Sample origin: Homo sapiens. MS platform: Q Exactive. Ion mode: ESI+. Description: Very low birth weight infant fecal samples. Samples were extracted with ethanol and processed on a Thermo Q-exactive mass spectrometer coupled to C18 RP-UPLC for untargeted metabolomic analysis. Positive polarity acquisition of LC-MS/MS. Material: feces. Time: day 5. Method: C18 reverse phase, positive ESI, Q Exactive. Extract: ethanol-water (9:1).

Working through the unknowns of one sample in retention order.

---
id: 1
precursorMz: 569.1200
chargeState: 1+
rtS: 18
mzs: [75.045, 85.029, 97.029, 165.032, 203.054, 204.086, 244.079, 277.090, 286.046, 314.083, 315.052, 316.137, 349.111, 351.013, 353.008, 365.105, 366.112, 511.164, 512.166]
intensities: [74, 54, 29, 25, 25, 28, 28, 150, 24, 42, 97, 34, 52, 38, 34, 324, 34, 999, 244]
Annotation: Small ions: 85.029 C4H5O2+, 75.045 C3H7O2+. No confident formula. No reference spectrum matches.

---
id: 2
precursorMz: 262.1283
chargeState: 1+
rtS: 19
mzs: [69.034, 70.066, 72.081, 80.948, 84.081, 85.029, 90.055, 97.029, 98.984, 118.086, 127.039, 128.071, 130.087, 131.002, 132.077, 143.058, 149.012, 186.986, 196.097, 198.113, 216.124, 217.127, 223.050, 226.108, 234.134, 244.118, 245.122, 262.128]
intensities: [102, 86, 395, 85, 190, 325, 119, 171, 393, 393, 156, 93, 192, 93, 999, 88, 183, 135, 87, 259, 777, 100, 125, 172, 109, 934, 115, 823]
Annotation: Neutral losses: H2O to 244.118, CH2O2 to 216.124, CH2O2 + H2O to 198.113, C5H8O4 to 130.087. The ion is C11H20NO6+. Likely class: Carboxylic acids and derivatives.
Candidates for C11H21NO7 [M+H-H2O]+, with the chance of each: N-(1-Deoxy-1-fructosyl)valine, CC(C)C(NCC1(O)OC(CO)C(O)C1O)C(=O)O: 0.14; CC(C)C(NCC(=O)C(O)C(O)C(O)CO)C(=O)O: 0.10; N-(1-deoxy-fructopyranos-1-yl)-valine betaine, CC(C)C(NCC1(O)OCC(O)C(O)C1O)C(=O)O: 0.04; something else: 0.72

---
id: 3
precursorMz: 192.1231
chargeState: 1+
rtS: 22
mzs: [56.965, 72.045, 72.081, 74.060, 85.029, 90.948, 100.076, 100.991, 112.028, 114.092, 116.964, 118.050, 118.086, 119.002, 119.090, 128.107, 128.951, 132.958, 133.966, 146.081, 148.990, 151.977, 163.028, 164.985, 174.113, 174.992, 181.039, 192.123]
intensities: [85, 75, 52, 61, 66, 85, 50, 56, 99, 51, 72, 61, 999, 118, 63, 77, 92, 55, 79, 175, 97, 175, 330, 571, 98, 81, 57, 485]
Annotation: Neutral losses: C2H6O to 146.081. Ion C8H18NO4+, likely [M+H]+ of C8H17NO4; structure open.
